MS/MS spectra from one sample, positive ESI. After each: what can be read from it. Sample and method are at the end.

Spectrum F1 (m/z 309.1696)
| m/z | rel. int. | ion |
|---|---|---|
| 309.169 | 100 | precursor |
| 292.167 | 15 | C17H24O4+• |
| 291.159 | 66 | C17H23O4+ (H2O lost) |
| 273.191 | 4 |  |
| 263.205 | 4 |  |
| 249.116 | 7 |  |
| 247.171 | 4 |  |
| 245.155 | 7 | C16H21O2+ (CH2O2 + H2O lost) |
| 237.116 | 13 |  |
| 209.120 | 12 |  |
| 207.104 | 4 |  |
| 175.114 | 5 |  |
| 149.098 | 5 |  |
| 133.065 | 43 | C9H9O+ |
| 123.082 | 7 | C8H11O+ |
| 119.087 | 5 | C9H11+ |
| 109.103 | 4 |  |
| 95.087 | 5 |  |
Result: Tentative composition C17H25O5+. This spectrum alone may not be enough to confirm it. It comes off at 4.6 min.

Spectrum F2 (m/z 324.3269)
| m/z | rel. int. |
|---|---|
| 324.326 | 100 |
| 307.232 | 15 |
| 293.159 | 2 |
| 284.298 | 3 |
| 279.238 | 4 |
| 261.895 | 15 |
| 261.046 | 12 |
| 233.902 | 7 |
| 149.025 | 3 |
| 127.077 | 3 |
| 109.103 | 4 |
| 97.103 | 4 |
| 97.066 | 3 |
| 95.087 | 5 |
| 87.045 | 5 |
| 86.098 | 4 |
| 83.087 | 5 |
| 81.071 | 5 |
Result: Tentative composition C21H42NO+. This spectrum alone may not be enough to confirm it. It comes off at 6.2 min.

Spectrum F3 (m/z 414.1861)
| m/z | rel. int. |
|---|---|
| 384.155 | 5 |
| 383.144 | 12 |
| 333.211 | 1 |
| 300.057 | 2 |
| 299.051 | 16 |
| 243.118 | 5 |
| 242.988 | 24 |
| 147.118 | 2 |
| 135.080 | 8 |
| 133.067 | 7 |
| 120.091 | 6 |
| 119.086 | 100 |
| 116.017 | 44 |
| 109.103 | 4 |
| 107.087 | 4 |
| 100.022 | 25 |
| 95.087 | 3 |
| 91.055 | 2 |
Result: By mass alone: 119.086 C9H11+. Ranked ion formulas (unconfirmed): C20H33NO4PS+ (score 0.11, explains 74%). It comes off at 5.3 min.

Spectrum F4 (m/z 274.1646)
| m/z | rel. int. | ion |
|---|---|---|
| 257.139 | 59 | C13H21O5+ (NH3 lost) |
| 250.943 | 30 |  |
| 240.135 | 24 |  |
| 239.128 | 100 | C13H19O4+ (H2O + NH3 lost) |
| 232.929 | 47 |  |
| 221.121 | 61 |  |
| 211.133 | 53 | C12H19O3+ (CH5NO2 lost) |
| 193.123 | 89 | C12H17O2+ (CH7NO3 lost) |
| 175.112 | 25 | C12H15O+ (CH9NO4 lost) |
| 169.125 | 20 |  |
| 151.114 | 30 |  |
| 147.119 | 21 |  |
| 123.117 | 27 |  |
| 113.060 | 90 | C6H9O2+ |
| 111.082 | 59 |  |
| 111.046 | 41 |  |
| 101.060 | 60 | C5H9O2+ |
| 99.988 | 25 |  |
Result: Tentative composition C13H24NO5+. This spectrum alone may not be enough to confirm it. It comes off at 2.7 min.

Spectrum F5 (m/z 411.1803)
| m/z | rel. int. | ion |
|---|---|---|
| 411.184 | 4 | precursor |
| 355.194 | 7 |  |
| 261.116 | 13 |  |
| 216.112 | 4 |  |
| 215.107 | 23 | C14H15O2+ |
| 197.099 | 9 |  |
| 173.099 | 3 |  |
| 169.102 | 4 |  |
| 135.082 | 12 |  |
| 134.070 | 14 |  |
| 133.065 | 100 | C9H9O+ |
| 123.082 | 7 | C8H11O+ |
| 123.044 | 4 |  |
| 119.086 | 47 | C9H11+ |
| 111.044 | 45 | C6H7O2+ |
| 107.087 | 5 | C8H11+ |
| 83.050 | 14 | C5H7O+ |
| 81.071 | 3 |  |
Result: Tentative composition C24H27O6+. Another ion of the same compound would help confirm this. It comes off at 5.1 min.

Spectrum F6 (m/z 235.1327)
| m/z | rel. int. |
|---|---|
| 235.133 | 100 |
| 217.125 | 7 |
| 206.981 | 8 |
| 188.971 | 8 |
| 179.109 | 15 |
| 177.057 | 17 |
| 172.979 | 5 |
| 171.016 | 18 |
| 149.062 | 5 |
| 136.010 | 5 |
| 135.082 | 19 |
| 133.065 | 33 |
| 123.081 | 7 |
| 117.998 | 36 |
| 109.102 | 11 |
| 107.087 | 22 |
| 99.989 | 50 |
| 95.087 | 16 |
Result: Tentative composition C14H19O3+. It comes off at 4.8 min.

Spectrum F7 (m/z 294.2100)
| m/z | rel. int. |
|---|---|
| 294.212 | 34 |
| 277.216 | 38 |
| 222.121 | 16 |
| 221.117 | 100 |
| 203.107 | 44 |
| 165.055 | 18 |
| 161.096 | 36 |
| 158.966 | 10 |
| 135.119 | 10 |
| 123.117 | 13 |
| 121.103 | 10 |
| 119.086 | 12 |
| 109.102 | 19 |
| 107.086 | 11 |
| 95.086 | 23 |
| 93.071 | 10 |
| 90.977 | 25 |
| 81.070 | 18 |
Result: By mass alone: 81.070 C6H9+. It comes off at 5.3 min.

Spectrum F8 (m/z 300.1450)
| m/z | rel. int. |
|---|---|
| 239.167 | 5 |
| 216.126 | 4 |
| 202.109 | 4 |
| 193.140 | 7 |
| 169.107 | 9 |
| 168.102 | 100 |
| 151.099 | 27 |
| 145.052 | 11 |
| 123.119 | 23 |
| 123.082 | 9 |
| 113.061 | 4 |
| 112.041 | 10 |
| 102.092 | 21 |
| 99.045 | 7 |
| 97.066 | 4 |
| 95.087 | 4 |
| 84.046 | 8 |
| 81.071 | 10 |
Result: By mass alone: 145.052 C7H5N4+, 102.092 C5H12NO+. Ranked ion formulas (unconfirmed): C14H22NO6+ (score 0.13, explains 34%). It comes off at 3.1 min.

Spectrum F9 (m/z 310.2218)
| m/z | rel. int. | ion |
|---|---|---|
| 237.112 | 10 |  |
| 230.143 | 17 |  |
| 223.096 | 5 |  |
| 216.125 | 5 |  |
| 193.087 | 6 |  |
| 181.086 | 20 |  |
| 157.106 | 11 |  |
| 156.102 | 100 | C8H14NO2+ |
| 148.075 | 19 |  |
| 138.092 | 30 |  |
| 133.087 | 5 |  |
| 123.118 | 18 |  |
| 123.043 | 18 |  |
| 102.093 | 7 |  |
| 101.061 | 5 |  |
| 99.045 | 5 | C5H7O2+ |
| 89.061 | 7 |  |
| 81.071 | 5 | C6H9+ |
Result: The ion is C14H32NO6+. This scan alone may not settle the call. It comes off at 2.5 min.

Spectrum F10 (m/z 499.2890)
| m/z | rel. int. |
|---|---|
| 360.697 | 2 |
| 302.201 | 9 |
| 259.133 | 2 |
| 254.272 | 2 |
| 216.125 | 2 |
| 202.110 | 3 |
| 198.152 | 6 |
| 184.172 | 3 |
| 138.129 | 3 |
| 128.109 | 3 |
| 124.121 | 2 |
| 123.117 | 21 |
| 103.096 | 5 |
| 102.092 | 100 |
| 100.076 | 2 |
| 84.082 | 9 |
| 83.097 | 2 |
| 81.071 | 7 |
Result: By mass alone: 102.092 C5H12NO+. It comes off at 3.3 min.

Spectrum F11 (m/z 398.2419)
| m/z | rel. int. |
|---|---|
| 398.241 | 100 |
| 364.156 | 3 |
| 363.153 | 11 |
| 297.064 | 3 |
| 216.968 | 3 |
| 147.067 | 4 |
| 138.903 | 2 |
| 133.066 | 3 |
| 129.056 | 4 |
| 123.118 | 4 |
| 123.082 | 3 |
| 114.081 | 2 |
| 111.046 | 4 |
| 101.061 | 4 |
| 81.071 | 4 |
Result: The ion is C21H33N3NaO3+. Another ion of the same compound would help confirm this. It comes off at 4.8 min.

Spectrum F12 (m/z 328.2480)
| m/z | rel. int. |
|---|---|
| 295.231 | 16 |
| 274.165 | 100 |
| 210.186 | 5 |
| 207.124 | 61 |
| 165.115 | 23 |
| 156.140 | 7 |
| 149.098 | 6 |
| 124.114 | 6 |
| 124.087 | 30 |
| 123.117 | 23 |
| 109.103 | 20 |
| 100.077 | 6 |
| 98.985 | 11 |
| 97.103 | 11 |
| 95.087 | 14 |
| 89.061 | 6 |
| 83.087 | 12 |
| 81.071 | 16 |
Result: Tentative composition C18H34NO4+. Another ion of the same compound would help confirm this. Much of the strong signal is not assigned to this ion. It comes off at 5.2 min.

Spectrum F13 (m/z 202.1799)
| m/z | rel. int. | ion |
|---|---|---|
| 202.180 | 100 | precursor |
| 196.941 | 3 |  |
| 169.087 | 4 |  |
| 139.984 | 19 |  |
| 132.971 | 3 |  |
| 129.139 | 38 |  |
| 123.118 | 3 |  |
| 123.081 | 4 |  |
| 112.112 | 31 | C7H14N+ (C4H10O2 lost) |
| 109.066 | 11 | C7H9O+ (C4H15NO lost) |
| 102.092 | 31 | C5H12NO+ |
| 101.061 | 4 | C5H9O2+ |
| 95.087 | 5 | C7H11+ |
| 90.978 | 5 |  |
| 84.961 | 7 |  |
| 84.082 | 4 | C5H10N+ |
| 81.071 | 3 | C6H9+ |
| 79.063 | 4 |  |
Result: The ion is C11H24NO2+. It comes off at 1.1 min.
Ranked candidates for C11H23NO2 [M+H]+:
- 4-Hydroxy-1-(2-hydroxyethyl)-2,2,6,6-tetramethylpiperidine, CC1(C)CC(O)CC(C)(C)N1CCO (0.31)
- something else (0.69)

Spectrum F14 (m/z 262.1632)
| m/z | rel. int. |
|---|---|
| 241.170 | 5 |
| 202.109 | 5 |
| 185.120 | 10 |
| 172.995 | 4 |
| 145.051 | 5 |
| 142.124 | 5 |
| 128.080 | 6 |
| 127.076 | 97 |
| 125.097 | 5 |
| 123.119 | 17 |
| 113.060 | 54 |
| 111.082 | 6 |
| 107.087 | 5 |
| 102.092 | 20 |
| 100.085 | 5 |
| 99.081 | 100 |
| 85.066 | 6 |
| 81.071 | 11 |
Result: By mass alone: 127.076 C7H11O2+. It comes off at 2.7 min.

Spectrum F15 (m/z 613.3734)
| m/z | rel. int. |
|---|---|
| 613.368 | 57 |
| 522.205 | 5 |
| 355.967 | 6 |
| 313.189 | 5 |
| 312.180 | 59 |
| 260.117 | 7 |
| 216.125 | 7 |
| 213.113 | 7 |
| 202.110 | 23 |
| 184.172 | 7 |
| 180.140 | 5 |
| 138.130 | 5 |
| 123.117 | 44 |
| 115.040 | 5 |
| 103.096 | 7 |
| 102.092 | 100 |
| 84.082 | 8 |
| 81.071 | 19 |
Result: By mass alone: 102.092 C5H12NO+. It comes off at 3.3 min.

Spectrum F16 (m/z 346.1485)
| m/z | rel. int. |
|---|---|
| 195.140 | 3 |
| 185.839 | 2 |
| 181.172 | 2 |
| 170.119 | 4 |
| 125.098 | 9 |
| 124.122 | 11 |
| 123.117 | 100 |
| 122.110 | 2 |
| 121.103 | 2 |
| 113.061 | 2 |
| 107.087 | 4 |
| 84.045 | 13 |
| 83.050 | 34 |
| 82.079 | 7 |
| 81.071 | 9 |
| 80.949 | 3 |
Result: By mass alone: 84.045 C4H6NO+, 83.050 C5H7O+. It comes off at 4.4 min.

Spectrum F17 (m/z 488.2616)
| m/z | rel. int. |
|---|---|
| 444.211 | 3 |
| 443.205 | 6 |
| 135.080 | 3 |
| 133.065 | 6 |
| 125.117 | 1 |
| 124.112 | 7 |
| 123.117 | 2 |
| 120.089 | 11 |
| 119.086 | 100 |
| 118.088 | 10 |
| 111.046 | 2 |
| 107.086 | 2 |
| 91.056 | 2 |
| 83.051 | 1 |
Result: By mass alone: 124.112 C8H14N+, 119.086 C9H11+. Ranked ion formulas (unconfirmed): C25H39NNaO7+ (score 0.41, explains 67%). It comes off at 5.2 min.

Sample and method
Listed for the study as a whole: Homo sapiens, environmental samples
Acquired on: Orbitrap (Q-Exactive)
Preparation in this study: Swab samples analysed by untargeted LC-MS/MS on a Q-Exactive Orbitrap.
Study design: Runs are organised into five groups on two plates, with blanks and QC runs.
Material: swab
Accession: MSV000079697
